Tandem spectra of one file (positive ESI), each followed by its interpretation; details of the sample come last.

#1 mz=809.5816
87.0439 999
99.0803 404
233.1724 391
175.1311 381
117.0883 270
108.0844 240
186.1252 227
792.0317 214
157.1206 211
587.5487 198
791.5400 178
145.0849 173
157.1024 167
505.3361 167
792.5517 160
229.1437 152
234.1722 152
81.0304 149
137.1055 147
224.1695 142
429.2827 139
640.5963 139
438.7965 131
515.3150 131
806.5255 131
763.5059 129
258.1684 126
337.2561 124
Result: Mass differences fit NH3 to 792.5517. By mass alone: 87.0439 C4H7O2+. RT = 9.1 min

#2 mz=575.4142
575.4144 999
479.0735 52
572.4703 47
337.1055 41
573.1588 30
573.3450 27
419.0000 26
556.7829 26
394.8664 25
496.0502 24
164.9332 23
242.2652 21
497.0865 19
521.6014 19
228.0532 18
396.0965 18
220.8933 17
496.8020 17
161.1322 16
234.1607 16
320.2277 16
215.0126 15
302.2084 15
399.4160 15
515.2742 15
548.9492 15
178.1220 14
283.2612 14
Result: Ion formula C29H60NaO9+; adduct and structure open. Another ion of the same compound would help confirm this. RT = 6.8 min

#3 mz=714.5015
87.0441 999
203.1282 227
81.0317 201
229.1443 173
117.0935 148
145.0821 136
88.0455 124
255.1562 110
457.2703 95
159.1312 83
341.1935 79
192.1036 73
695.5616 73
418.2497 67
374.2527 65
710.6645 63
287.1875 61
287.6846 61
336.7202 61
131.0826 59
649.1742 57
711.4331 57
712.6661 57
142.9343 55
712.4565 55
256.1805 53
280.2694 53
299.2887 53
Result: By mass alone: 87.0441 C4H7O2+. Formula candidates: C37H74NNaO8P+ (score 0.15, explains 65%). RT = 8.6 min

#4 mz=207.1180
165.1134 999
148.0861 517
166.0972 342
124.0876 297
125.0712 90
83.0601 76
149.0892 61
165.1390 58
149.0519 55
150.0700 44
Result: Unassigned. RT = 9.4 min

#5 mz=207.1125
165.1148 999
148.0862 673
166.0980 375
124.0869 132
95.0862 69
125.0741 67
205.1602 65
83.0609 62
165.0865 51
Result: By mass alone: 148.0862 C8H10N3+, 95.0862 C7H11+, 83.0609 C4H7N2+. RT = 7.9 min

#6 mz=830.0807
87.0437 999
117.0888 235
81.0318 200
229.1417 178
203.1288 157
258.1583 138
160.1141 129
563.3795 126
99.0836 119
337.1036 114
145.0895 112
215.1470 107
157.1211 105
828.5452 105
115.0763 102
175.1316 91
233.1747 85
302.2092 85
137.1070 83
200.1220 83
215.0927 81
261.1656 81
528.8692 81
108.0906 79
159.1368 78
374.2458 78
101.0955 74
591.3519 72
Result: By mass alone: 137.1070 C8H13N2+, 87.0437 C4H7O2+. RT = 9.2 min

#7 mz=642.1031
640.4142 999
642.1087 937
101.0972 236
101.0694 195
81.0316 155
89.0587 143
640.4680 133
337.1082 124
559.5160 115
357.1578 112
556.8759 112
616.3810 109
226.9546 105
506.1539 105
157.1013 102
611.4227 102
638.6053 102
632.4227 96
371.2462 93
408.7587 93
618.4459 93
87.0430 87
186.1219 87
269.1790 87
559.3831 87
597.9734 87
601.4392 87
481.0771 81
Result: By mass alone: 157.1013 C12H13+, 89.0587 C4H9O2+, 87.0430 C4H7O2+. RT = 10.6 min

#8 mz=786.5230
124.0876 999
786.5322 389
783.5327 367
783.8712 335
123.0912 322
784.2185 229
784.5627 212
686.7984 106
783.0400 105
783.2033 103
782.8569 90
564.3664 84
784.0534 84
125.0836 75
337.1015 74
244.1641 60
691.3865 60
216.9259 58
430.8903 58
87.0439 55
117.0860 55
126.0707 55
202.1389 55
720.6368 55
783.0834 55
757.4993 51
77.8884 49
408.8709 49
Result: By mass alone: 123.0912 C7H11N2+, 87.0439 C4H7O2+. RT = 10.3 min

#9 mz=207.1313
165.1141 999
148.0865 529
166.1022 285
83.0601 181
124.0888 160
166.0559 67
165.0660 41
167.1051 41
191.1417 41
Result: Unknown. RT = 8.5 min

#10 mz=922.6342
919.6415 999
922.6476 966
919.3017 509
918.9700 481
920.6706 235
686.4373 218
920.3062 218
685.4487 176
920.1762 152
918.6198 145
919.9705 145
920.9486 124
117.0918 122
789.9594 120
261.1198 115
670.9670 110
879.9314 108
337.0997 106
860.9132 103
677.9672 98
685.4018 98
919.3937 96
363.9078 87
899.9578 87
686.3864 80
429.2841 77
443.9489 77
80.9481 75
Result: By mass alone: 117.0918 C6H13O2+. RT = 10.3 min

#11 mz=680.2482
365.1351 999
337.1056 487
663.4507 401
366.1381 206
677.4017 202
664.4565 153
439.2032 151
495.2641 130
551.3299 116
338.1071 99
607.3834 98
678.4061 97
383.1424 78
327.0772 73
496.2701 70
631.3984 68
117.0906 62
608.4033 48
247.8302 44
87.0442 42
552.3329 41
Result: Best ion formula, uncertain: C35H35N8O5S+. The selected precursor is its M+1 isotope peak. Estimated probability 0.69. RT = 10.3 min

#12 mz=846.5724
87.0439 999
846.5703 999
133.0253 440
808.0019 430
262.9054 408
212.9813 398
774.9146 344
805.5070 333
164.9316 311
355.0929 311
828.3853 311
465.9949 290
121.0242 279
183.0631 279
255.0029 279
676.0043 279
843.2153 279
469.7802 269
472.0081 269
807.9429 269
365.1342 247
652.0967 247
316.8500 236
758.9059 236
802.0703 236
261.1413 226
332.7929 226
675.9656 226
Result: By mass alone: 87.0439 C4H7O2+. RT = 6.9 min

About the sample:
Instrument: maXis
Sample metadata: run type: blank
Project: Danone fermentation study
Repository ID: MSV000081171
